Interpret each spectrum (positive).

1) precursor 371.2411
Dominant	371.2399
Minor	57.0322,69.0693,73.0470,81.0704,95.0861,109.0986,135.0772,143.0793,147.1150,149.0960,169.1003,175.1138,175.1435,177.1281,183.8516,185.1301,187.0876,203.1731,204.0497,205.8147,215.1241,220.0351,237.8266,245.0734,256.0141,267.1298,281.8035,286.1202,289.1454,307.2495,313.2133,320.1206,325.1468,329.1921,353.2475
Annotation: Mass differences fit C3H6 to 329.1921. By mass alone: 95.0861 C7H11+, 81.0704 C6H9+, 69.0693 C5H9+.

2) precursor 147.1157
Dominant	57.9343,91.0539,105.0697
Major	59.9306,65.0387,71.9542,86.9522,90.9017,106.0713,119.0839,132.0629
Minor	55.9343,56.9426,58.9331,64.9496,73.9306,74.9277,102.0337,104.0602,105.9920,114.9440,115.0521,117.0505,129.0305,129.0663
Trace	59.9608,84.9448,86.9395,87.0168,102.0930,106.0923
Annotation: Mass differences fit C2H4 to 119.0839, C4H8 to 91.0539. By mass alone: 105.0697 C8H9+, 91.0539 C7H7+, 65.0387 C5H5+.

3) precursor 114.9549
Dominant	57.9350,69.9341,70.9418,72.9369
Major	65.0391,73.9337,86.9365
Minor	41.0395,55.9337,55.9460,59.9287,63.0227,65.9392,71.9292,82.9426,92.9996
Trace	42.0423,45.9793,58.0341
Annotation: Likely inorganic or metal-containing ion.

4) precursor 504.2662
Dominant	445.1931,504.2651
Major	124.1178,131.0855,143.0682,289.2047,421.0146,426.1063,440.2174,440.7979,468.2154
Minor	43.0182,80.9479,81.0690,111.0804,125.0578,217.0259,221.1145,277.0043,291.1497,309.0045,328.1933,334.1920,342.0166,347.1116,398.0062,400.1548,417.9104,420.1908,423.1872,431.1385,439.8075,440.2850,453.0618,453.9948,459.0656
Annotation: Mass differences fit C3H9N to 445.1931. By mass alone: 131.0855 C10H11+, 43.0182 C2H3O+.

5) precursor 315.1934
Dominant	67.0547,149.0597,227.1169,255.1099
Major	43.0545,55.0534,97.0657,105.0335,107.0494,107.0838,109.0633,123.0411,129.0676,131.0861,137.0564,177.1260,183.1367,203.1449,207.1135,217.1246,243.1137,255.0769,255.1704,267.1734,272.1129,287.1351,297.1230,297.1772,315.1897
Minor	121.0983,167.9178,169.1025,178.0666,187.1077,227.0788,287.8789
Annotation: Mass differences fit C2H4O2 to 255.1704. By mass alone: 131.0861 C10H11+, 97.0657 C6H9O+, 67.0547 C5H7+.

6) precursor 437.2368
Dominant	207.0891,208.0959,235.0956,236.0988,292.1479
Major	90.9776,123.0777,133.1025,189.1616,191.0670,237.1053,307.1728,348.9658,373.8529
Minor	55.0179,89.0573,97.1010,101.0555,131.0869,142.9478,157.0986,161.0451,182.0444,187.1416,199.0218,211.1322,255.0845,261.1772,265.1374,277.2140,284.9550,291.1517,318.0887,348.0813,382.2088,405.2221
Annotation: By mass alone: 97.1010 C7H13+, 55.0179 C3H3O+.

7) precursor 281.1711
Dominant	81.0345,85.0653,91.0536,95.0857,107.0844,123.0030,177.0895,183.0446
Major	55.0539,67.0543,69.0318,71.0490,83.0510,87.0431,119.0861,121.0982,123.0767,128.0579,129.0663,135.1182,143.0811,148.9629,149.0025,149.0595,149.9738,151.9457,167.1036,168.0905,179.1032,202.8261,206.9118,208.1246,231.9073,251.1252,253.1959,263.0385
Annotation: By mass alone: 95.0857 C7H11+, 85.0653 C5H9O+, 81.0345 C5H5O+.

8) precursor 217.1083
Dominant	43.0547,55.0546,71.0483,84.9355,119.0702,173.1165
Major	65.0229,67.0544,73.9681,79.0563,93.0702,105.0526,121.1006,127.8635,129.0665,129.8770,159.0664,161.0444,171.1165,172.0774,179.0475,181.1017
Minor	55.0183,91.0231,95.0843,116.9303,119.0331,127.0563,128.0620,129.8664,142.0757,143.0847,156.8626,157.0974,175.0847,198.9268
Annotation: Mass differences fit C4H8 to 161.0444, C2H5NO2 to 142.0757, C6H10O5 to 55.0546. By mass alone: 119.0702 C5H11O3+, 55.0546 C4H7+, 43.0547 C3H7+. Ranked ion formulas (unconfirmed): C10H17O5+ (score 0.11, explains 50%).

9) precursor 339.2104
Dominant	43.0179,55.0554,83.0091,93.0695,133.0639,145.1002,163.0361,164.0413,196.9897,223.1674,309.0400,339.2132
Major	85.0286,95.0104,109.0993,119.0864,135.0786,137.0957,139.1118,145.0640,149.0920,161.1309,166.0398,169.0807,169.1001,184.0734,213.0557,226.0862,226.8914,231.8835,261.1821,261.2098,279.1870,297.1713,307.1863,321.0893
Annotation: Mass differences fit C2H4O2 to 279.1870. By mass alone: 93.0695 C7H9+, 85.0286 C4H5O2+, 43.0179 C2H3O+.

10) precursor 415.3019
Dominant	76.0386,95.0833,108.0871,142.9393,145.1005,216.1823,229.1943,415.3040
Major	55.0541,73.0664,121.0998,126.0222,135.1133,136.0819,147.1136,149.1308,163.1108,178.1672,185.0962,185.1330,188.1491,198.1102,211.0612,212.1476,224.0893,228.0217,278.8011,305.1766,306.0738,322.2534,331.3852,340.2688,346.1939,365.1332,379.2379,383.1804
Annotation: Mass differences fit C2H5NO2 to 340.2688. By mass alone: 145.1005 C11H13+, 76.0386 C2H6NO2+, 55.0541 C4H7+.

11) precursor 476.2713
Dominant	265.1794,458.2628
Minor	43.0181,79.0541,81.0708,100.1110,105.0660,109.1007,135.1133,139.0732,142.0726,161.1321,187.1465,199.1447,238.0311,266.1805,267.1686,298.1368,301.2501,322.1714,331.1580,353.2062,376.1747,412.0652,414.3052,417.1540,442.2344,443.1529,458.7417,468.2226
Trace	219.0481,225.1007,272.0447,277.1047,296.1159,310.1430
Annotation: By mass alone: 100.1110 C6H14N+, 79.0541 C6H7+, 43.0181 C2H3O+.

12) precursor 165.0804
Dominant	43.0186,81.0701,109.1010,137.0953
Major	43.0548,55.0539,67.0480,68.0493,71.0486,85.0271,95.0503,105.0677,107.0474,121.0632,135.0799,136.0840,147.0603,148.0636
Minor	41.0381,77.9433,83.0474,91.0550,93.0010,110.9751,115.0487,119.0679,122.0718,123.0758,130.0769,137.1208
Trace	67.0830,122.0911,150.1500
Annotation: By mass alone: 55.0539 C4H7+, 43.0548 C3H7+, 43.0186 C2H3O+.

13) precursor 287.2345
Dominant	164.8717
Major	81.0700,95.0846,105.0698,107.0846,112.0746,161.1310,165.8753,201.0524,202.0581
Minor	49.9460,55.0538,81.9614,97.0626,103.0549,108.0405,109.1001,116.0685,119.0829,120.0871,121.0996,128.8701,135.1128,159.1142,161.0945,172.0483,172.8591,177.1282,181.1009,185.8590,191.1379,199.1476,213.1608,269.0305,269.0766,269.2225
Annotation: Mass differences fit H2O to 269.2225. By mass alone: 81.0700 C6H9+, 55.0538 C4H7+.

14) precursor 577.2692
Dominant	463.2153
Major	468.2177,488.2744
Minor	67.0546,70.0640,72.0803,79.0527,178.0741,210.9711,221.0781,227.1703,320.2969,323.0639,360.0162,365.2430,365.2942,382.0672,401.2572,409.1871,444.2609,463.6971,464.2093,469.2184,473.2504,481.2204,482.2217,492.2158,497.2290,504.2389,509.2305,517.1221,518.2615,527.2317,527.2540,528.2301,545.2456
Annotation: By mass alone: 72.0803 C4H10N+, 70.0640 C4H8N+, 67.0546 C5H7+.

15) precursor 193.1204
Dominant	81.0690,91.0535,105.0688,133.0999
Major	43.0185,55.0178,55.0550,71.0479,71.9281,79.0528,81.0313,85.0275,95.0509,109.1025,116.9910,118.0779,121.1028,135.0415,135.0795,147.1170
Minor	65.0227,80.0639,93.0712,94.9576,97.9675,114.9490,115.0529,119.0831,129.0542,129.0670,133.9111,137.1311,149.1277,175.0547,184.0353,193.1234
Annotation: Mass differences fit C2H4O2 to 133.0999. Peaks explained: 133.0999 C10H13+, 105.0688 C8H9+, 91.0535 C7H7+, 81.0690 C6H9+, 55.0550 C4H7+, 43.0185 C2H3O+. Ion formula probably C10H18NaO2+.

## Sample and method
Organism or sample type: Homo sapiens
Mass spectrometer: 6545 Q-TOF LC/MS
Data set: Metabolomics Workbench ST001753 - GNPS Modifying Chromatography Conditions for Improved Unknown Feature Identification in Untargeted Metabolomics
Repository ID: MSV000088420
